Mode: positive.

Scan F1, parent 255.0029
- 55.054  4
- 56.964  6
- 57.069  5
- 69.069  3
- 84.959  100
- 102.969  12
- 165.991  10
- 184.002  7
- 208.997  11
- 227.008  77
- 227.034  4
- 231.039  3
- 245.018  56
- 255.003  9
Likely calcium adduct ion: CaC6H7N4O5+. tR 200 s.

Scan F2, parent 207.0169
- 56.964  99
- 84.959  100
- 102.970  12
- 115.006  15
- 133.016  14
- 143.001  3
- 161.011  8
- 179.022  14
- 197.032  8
Likely calcium adduct ion: CaC5H11O6+. tR 205 s.

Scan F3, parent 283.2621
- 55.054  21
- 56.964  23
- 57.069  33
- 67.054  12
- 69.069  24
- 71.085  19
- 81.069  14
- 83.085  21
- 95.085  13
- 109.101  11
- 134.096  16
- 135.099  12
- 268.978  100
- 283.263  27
Composition C18H35O2+; not identified further. tR 201 s.

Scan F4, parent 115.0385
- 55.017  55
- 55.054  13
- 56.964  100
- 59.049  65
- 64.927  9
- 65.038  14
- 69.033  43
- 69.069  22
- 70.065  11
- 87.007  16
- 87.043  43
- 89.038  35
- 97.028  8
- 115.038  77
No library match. Formula: undetermined. Precursor loses CO to 87.043, C2H4 to 87.007, CH2O2 to 69.033, C2H4O2 to 55.017. By mass alone: 97.028 C5H5O2+, 87.043 C4H7O2+, 87.007 C3H3O3+, 69.033 C4H5O+, 65.038 C5H5+, 59.049 C3H7O+, 55.054 C4H7+, 55.017 C3H3O+. tR 204 s.

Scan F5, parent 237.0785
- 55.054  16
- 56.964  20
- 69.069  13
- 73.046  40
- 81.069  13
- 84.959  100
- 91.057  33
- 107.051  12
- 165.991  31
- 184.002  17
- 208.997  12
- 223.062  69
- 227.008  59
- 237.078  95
Reads as siloxane background ion. This scan alone may not settle the call. tR 202 s.

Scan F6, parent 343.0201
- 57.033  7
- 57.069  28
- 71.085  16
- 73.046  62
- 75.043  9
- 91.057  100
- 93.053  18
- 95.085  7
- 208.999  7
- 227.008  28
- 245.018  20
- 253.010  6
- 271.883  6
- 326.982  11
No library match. Formula: undetermined. By mass alone: 95.085 C7H11+, 93.053 C3H9O3+, 75.043 C3H7O2+, 71.085 C5H11+, 57.069 C4H9+, 57.033 C3H5O+. tR 201 s.

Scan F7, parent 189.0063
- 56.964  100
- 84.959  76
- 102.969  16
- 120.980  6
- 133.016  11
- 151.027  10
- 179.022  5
Likely calcium adduct ion: CaC5H9O5+. tR 206 s.

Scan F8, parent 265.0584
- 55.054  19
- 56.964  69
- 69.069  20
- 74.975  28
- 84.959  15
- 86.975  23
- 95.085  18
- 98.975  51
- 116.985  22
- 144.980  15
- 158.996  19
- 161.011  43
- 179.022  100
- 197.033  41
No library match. Formula: undetermined. By mass alone: 69.069 C5H9+, 55.054 C4H7+. tR 208 s.

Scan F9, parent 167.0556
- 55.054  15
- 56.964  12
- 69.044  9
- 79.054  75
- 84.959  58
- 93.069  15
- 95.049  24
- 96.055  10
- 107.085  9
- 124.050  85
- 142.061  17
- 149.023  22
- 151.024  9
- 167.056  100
Best ion formula, uncertain: C6H7N4O2+. The call may need more than this one scan. tR 201 s.

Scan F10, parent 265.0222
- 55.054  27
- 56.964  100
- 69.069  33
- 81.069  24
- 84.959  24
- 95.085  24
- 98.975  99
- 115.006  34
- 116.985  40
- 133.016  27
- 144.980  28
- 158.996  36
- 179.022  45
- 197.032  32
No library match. Formula: undetermined. Precursor loses C3H2O3 to 179.022, C6H12O6 to 84.959. By mass alone: 55.054 C4H7+. tR 206 s.

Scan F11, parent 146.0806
- 55.054  42 C4H7+ (C2H5NO3 lost)
- 56.049  34 C3H6N+ (C3H6O3 lost)
- 71.049  43 C4H7O+ (C2H5NO2 lost)
- 81.033  42 C5H5O+ (CH7NO2 lost)
- 82.064  60 C5H8N+ (CH2O2 + H2O lost)
- 83.048  35 C5H7O+ (CH5NO2 lost)
- 86.059  43 C4H8NO+ (C2H4O2 lost)
- 91.053  61
- 100.047  93
- 100.075  77 C5H10NO+ (CH2O2 lost)
- 100.111  46
- 118.064  100
- 128.070  36 C6H10NO2+ (H2O lost)
- 146.080  37 C6H12NO3+ precursor
Best ion formula, uncertain: C6H12NO3+. tR 202 s.

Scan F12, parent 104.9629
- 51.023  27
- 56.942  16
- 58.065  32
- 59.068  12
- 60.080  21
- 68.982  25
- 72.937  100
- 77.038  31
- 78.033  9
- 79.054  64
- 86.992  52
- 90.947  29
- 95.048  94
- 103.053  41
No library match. Formula: undetermined. Precursor loses CH4O to 72.937. tR 207 s.

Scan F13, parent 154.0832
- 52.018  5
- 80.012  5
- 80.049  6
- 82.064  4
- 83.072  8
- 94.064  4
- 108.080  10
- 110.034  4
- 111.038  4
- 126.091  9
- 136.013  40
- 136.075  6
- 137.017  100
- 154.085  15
Composition C6H13NNaO2+; not identified further. This ion alone may not settle the call. Some main peaks are unassigned, so the spectrum may be mixed. tR 205 s.

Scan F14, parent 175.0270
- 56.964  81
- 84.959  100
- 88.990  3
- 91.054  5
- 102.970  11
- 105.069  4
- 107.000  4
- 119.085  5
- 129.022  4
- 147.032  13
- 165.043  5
Likely calcium adduct ion: CaC5H11O4+. tR 206 s.

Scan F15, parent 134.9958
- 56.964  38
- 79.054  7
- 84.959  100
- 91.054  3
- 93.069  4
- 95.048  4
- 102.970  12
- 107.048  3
Likely calcium adduct ion: CaC2H7O4+. tR 206 s.

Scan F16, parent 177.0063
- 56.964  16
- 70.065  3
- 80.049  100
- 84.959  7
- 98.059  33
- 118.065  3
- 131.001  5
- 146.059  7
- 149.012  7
Likely calcium adduct ion: CaC4H9O5+. tR 206 s.

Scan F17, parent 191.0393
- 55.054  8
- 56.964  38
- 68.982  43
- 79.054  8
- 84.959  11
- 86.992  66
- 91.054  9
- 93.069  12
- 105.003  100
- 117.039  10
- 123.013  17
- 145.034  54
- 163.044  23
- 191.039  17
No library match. Formula: undetermined. Precursor loses CO to 163.044, CH2O2 to 145.034. tR 206 s.

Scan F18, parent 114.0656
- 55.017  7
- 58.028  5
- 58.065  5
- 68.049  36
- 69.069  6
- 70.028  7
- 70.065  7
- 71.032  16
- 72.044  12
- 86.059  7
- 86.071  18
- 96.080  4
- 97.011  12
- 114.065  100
C4H8N3O+; most likely C4H7N3O as [M+H]+. No structure assigned. tR 203 s.

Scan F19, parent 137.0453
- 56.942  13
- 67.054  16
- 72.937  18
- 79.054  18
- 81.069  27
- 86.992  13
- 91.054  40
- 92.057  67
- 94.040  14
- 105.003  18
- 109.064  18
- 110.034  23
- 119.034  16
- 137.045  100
Composition C5H5N4O+; not identified further. This scan alone may not settle the call. Some main peaks are unassigned, so the spectrum may be mixed. tR 202 s.

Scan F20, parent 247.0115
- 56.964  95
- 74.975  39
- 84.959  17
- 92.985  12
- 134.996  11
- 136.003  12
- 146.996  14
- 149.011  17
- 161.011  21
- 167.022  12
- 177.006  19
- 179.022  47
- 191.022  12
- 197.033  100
Likely calcium adduct ion: CaC7H11O7+. tR 207 s.

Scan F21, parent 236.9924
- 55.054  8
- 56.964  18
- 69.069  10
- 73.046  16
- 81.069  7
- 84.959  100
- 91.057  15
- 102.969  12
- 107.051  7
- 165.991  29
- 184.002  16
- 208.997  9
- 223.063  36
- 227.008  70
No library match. Formula: undetermined. tR 200 s.

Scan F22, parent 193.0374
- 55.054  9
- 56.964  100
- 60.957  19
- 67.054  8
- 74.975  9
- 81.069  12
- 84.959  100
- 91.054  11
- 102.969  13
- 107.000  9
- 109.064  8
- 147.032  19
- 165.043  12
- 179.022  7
Likely calcium adduct ion: CaC5H13O5+. tR 208 s.

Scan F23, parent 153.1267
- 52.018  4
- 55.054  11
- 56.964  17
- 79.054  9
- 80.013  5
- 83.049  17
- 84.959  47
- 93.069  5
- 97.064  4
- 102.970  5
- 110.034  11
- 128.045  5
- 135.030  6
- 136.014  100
C10H17O+; most likely C10H16O as [M+H]+. No structure assigned. Some main peaks are unassigned, so the spectrum may be mixed. tR 207 s.

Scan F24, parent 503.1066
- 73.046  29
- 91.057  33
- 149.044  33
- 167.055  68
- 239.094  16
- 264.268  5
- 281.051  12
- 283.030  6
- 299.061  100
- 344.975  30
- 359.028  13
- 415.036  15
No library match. Formula: undetermined. By mass alone: 167.055 C6H7N4O2+, 149.044 C6H5N4O+. tR 199 s.

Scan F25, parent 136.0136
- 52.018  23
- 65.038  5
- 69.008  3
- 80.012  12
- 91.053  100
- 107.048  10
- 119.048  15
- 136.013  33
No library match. Formula: undetermined. By mass alone: 80.012 C4H2NO+, 65.038 C5H5+, 52.018 C3H2N+. tR 200 s.

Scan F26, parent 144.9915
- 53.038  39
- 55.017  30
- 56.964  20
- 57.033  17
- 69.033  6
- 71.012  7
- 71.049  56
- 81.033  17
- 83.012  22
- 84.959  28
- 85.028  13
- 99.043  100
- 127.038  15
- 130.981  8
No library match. Formula: undetermined. By mass alone: 83.012 C4H3O2+, 71.012 C3H3O2+. tR 206 s.

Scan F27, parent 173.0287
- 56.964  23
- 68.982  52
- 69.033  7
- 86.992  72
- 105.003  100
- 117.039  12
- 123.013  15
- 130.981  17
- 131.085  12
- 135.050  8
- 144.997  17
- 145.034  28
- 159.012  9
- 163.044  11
Likely magnesium adduct ion: MgC5H9O5+. tR 205 s.

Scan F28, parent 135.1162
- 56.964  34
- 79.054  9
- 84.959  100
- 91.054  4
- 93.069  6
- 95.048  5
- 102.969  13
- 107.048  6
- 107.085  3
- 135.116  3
Best ion formula, uncertain: C10H15+. This ion alone may not settle the call. Some main peaks are unassigned, so the spectrum may be mixed. tR 202 s.

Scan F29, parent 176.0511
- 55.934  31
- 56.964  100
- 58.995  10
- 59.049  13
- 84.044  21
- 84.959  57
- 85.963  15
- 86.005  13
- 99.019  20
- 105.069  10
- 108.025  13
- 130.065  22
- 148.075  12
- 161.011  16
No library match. Formula: undetermined. By mass alone: 130.065 C9H8N+. Possible markers: 130.065 (indole methylene). tR 207 s.

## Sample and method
Organism: Homo sapiens
Acquired on: Orbitrap Fusion Lumos
Extract: cold ethanol protein precipitation
Material: plasma (NIST RM 8231 suite)
Method: C18 HSS T3, positive mode
Group: suite 1 material C
Data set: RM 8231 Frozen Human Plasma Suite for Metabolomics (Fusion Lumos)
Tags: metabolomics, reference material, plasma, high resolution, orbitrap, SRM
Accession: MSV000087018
